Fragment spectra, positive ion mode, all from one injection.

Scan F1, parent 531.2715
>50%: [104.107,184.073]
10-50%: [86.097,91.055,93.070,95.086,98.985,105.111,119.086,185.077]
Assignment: Low-mass fragments fit 119.086 C9H11+, 104.107 C5H14NO+, 86.097 C5H12N+. Formula: undetermined. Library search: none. Retention 598 s.

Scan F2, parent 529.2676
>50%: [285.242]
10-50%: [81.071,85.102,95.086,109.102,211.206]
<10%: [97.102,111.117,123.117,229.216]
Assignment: Fragments: 285.242 C17H33O3+, 211.206 C14H27O+, 109.102 C8H13+, 95.086 C7H11+. Probably SQMG 14:0, C23H44O11S, as [M+H]+. Retention 581 s.

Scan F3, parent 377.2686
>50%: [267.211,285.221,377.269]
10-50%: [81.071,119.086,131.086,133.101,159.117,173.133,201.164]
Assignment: Peaks explained: 201.164 C15H21+, 133.101 C10H13+, 131.086 C10H11+. Ion formula C23H37O4+; adduct and structure open. Retention 605 s.

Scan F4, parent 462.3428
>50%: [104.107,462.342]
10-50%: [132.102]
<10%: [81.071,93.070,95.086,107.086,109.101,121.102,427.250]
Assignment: Peaks explained: 132.102 C6H14NO2+, 121.102 C9H13+, 107.086 C8H11+, 104.107 C5H14NO+, 95.086 C7H11+, 81.071 C6H9+. Tentatively LDGCC 14:0, CCCCCCCCCCCCCC(=O)OCC(O)COC(OCC[N+](C)(C)C)C(=O)[O-] or a related isomer (C24H47NO7, [M+H]+). Retention 593 s.
Ranked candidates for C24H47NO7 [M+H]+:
- LDGCC 14:0, CCCCCCCCCCCCCC(=O)OCC(O)COC(OCC[N+](C)(C)C)C(=O)[O-]: 0.43
- something else: 0.57

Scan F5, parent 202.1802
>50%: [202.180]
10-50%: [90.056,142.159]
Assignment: Losses from the precursor: C2H4O2 to 142.159. Main product ions: 142.159 C9H20N+, 90.056 C3H8NO2+. Ion C11H24NO2+, likely [M+H]+ of C11H23NO2; structure open. Class: Carboxylic acids and derivatives. Retention 612 s.

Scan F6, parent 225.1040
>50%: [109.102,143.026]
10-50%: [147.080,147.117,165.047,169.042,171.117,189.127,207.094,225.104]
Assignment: Losses from the precursor: H2O to 207.094, HCl to 189.127, C4H8 to 169.042. Fragment formulas: 143.026 C7H8ClO+, 109.102 C8H13+. Ion C13H18ClO+, likely [M+H]+ of C13H17ClO; structure open. Retention 606 s.

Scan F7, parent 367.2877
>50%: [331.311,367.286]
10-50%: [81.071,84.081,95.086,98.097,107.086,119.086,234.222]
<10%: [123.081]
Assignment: Low-mass fragments fit 98.097 C6H12N+, 84.081 C5H10N+, 81.071 C6H9+. Formula: undetermined. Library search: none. Retention 585 s.

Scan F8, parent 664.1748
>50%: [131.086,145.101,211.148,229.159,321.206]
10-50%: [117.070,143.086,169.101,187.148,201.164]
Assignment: Low-mass fragments fit 169.101 C13H13+, 131.086 C10H11+, 117.070 C9H9+. Formula: undetermined. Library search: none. Retention 583 s.

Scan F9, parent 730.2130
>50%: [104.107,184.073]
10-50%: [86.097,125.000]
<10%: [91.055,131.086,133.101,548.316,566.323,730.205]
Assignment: Low-mass fragments fit 104.107 C5H14NO+, 86.097 C5H12N+. Formula: undetermined. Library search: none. Retention 614 s.

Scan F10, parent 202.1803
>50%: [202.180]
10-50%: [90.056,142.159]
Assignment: Losses from the precursor: C2H4O2 to 142.159. Ion C11H24NO2+, likely [M+H]+ of C11H23NO2; structure open. Class: Carboxylic acids and derivatives. Retention 585 s.

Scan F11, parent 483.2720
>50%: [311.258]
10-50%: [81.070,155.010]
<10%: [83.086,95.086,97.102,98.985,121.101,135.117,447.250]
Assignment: Assigned ions: 155.010 C3H8O5P+, 98.985 H4O4P+, 81.070 C6H9+. Ion formula C22H44O9P+; adduct and structure open. Retention 602 s.

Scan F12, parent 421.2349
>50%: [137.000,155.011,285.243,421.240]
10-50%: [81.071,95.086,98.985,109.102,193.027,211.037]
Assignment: Low-mass fragments fit 109.102 C8H13+, 95.086 C7H11+, 81.071 C6H9+. Formula candidates: C20H38O7P+ (score 0.39, explains 100%). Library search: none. Retention 590 s.

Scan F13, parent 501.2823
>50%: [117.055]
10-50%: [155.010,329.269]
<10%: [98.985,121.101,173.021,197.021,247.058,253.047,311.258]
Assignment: Tentatively the lipid LPG 16:0;O (C22H45O10P, [M+H]+). Retention 586 s.

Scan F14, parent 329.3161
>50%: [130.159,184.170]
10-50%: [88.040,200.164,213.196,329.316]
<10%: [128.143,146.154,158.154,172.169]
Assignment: Ion C19H41N2O2+, likely [M+H]+ of C19H40N2O2; structure open. Retention 598 s.

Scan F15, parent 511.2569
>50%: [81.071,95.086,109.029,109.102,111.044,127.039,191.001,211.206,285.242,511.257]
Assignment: Probably SQMG 14:0, C23H44O11S, as [M+H-H2O]+. This scan alone may not settle the call. Retention 581 s.

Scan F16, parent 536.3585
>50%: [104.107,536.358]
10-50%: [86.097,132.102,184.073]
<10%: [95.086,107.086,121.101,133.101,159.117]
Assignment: Formula candidates: C30H50NO7+ (score 0.90, explains 97%). If C30H50NO7+: assigned ions: 132.102 C6H14NO2+, 104.107 C5H14NO+, 95.086 C7H11+, 86.097 C5H12N+. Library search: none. Retention 593 s.

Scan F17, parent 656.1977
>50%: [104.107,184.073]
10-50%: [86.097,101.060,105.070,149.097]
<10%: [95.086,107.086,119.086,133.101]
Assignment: Low-mass fragments fit 104.107 C5H14NO+, 101.060 C5H9O2+, 86.097 C5H12N+. Formula candidates: C32H34NO14+ (score 0.77, explains 89%). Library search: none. Retention 609 s.

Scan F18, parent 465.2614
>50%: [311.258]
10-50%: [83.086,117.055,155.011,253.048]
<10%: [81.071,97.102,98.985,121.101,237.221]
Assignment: Assigned ions: 311.258 C19H35O3+, 155.011 C3H8O5P+. Best ion formula, uncertain: C22H42O8P+. Retention 591 s.

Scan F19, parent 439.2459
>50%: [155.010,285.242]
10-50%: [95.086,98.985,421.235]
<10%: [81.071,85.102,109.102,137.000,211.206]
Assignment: Assigned ions: 155.010 C3H8O5P+, 109.102 C8H13+, 98.985 H4O4P+, 95.086 C7H11+, 85.102 C6H13+, 81.071 C6H9+. Ion formula C20H40O8P+; adduct and structure open. Retention 589 s.

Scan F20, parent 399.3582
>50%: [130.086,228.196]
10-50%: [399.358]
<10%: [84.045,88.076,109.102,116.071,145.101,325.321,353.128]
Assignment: Assigned ions: 228.196 C13H26NO2+, 130.086 C6H12NO2+. Ion C23H47N2O3+, likely [M+H]+ of C23H46N2O3; structure open. Retention 607 s.

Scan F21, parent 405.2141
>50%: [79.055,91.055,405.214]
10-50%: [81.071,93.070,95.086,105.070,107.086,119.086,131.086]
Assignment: Low-mass fragments fit 93.070 C7H9+, 91.055 C7H7+, 79.055 C6H7+. Formula: undetermined. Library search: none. Retention 610 s.

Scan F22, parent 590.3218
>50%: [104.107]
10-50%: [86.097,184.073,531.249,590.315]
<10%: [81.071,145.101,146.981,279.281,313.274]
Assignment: Losses from the precursor: C3H9N to 531.249. Fragment formulas: 531.249 C27H41NaO7P+, 104.107 C5H14NO+. Tentatively the lipid LPC 22:6 (C30H50NO7P, [M+Na]+). Retention 601 s.

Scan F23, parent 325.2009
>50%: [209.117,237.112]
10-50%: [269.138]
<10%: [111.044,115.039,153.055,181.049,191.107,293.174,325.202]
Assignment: Peaks explained: 209.117 C12H17O3+, 191.107 C12H15O2+, 153.055 C8H9O3+, 111.044 C6H7O2+. Ion C18H29O5+, likely [M+H]+ of C18H28O5; structure open. Retention 604 s.

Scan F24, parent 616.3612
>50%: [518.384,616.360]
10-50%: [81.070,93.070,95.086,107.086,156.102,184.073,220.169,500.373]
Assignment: Formula candidates: C31H55NO9P+ (score 0.87, explains 91%). The first would be C31H54NO9P as [M+H]+. If C31H55NO9P+: fragments: 518.384 C31H52NO5+, 184.073 C5H15NO4P+, 156.102 C8H14NO2+, 95.086 C7H11+. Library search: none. Retention 602 s.

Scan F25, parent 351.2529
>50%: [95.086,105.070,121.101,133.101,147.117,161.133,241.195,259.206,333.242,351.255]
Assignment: Fragments: 259.206 C18H27O+, 241.195 C18H25+, 161.133 C12H17+, 105.070 C8H9+. Ion C21H35O4+, likely [M+H]+ of C21H34O4; structure open. Retention 591 s.

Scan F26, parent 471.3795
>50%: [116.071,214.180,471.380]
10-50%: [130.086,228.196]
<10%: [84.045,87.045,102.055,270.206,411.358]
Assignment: Fragments: 228.196 C13H26NO2+, 214.180 C12H24NO2+, 116.071 C5H10NO2+. Ion C26H51N2O5+, likely [M+H]+ of C26H50N2O5; structure open. Class: Carboxylic acids and derivatives. Retention 584 s.

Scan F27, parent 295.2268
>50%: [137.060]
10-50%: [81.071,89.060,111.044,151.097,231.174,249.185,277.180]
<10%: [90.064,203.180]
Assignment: Fragments: 137.060 C8H9O2+, 111.044 C6H7O2+. Ion C18H31O3+, likely [M+H]+ of C18H30O3; structure open. Retention 600 s.
Ranked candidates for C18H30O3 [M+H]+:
- 4-(11-hydroxyundecyl)-2-methoxyphenol, COc1cc(CCCCCCCCCCCO)ccc1O: 0.07
- CCCCCCCCCCOCc1ccc(O)c(OC)c1 (in silico): 0.04
- CCCCCCCCCC(O)Cc1ccc(O)c(OC)c1 (in silico): 0.03
- something else: 0.86

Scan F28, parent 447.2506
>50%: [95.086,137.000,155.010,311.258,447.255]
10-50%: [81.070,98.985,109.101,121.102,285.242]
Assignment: Peaks explained: 155.010 C3H8O5P+, 137.000 C3H6O4P+, 95.086 C7H11+. Best ion formula, uncertain: C22H40O7P+. Retention 603 s.

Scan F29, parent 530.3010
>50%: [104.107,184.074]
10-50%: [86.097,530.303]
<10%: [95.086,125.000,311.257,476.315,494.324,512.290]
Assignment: Low-mass fragments fit 104.107 C5H14NO+, 86.097 C5H12N+. Formula: undetermined. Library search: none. Retention 600 s.

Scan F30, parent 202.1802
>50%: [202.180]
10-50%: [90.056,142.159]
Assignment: Losses from the precursor: C2H4O2 to 142.159. Assigned ions: 142.159 C9H20N+, 90.056 C3H8NO2+. Ion C11H24NO2+, likely [M+H]+ of C11H23NO2; structure open. Class: Carboxylic acids and derivatives. Retention 603 s.

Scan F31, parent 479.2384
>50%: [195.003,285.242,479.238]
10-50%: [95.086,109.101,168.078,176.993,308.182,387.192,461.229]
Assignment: Losses from the precursor: H2O to 461.229. Peaks explained: 285.242 C17H33O3+, 195.003 C3H9NaO6P+, 176.993 C3H7NaO5P+. Ion C20H41NaO9P+, likely [M+Na]+ of C20H41O9P; structure open. Class: Glycerophospholipids. Retention 590 s.

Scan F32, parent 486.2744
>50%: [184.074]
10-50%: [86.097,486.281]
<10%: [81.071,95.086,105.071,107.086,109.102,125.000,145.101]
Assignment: Low-mass fragments fit 109.102 C8H13+, 95.086 C7H11+, 86.097 C5H12N+. Formula candidates: C21H46NO7P2+ (score 0.13, explains 93%). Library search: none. Retention 610 s.

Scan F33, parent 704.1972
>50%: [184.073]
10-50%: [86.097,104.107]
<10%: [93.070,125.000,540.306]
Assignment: Low-mass fragments fit 104.107 C5H14NO+, 86.097 C5H12N+. Formula: undetermined. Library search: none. Retention 599 s.

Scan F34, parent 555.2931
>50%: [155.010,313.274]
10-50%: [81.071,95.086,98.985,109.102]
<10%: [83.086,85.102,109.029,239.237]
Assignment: Fragment formulas: 313.274 C19H37O3+, 155.010 C3H8O5P+, 98.985 H4O4P+. Probably LPI 16:0, C25H49O12P, as [M+H-H2O]+. Retention 611 s.

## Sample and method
Source given for the study: environmental samples
Acquired on: Q Exactive
Preparation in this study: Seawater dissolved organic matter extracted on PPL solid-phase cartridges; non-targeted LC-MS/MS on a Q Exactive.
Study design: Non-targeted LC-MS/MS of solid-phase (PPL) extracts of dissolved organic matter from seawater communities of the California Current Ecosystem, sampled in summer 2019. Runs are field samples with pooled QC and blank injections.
Extract: PPL solid-phase extraction
Setting: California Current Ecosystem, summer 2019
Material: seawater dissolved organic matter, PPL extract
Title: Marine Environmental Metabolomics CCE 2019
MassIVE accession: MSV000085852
